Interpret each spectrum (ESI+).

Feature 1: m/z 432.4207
99.082(2.5), 119.086(7.5) C9H11+, 135.080(2.9), 161.133(2.8), 175.149(3.1), 397.386(12.2) C29H49+, 398.386(2.1), 415.212(3.3), 415.320(3.0), 415.395(100.0) C29H51O+, 416.398(22.9)
Annotation?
Tentative composition C29H54NO+. Retention 18.9 min.

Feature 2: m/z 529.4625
71.093(3.1), 85.102(4.7) C6H13+, 109.103(1.9), 121.066(2.2) C8H9O+, 141.094(2.1), 149.061(12.9) C9H9O2+, 151.145(2.2), 157.122(2.0), 161.097(53.4) C11H13O+, 162.103(5.7), 163.111(5.1), 167.073(3.9), 203.107(32.2) C13H15O2+, 217.161(15.8) C15H21O+, 219.176(17.8) C15H23O+, 221.117(2.5) C13H17O3+, 231.175(2.9) C16H23O+, 235.167(5.2), 236.176(2.0), 257.135(2.6), 259.169(6.8) C17H23O2+, 417.332(6.6), 418.337(2.2), 473.400(2.4) C31H53O3+, 487.452(9.4) C33H59O2+, 488.457(3.8), 495.408(4.1), 529.465(100.0) C35H61O3+ precursor
What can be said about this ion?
Tentative composition C35H61O3+. Retention 18.9 min.
Chance of each structure for C35H62O4 [M+H-H2O]+: CCCCCCCCCCCCCCCCCCOC(=O)CC(O)c1cc(C(C)(C)C)c(O)c(C(C)(C)C)c1 (0.30); something else (0.70)

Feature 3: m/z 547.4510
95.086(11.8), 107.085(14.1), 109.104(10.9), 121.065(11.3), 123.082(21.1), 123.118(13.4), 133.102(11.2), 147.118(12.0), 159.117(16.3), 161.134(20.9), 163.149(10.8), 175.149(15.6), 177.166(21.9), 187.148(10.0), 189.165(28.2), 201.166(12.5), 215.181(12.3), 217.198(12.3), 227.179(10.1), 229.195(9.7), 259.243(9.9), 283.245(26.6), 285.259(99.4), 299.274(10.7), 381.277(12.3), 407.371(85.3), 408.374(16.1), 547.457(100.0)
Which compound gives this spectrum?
Low-mass fragments fit 123.082 C8H11O+, 107.085 C8H11+, 95.086 C7H11+. Retention 18.8 min.

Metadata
Source given for the study: eudicotyledons
Acquired on: Maxis II q-TOF
Preparation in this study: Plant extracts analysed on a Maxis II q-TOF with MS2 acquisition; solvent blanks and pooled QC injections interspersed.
Study design: Untargeted LC-MS/MS profiling of various Euphorbia species and plant parts (stems, trunks, pools) with QC and solvent blank runs. The design compares species, with no intervention.
Dataset: Various plant parts
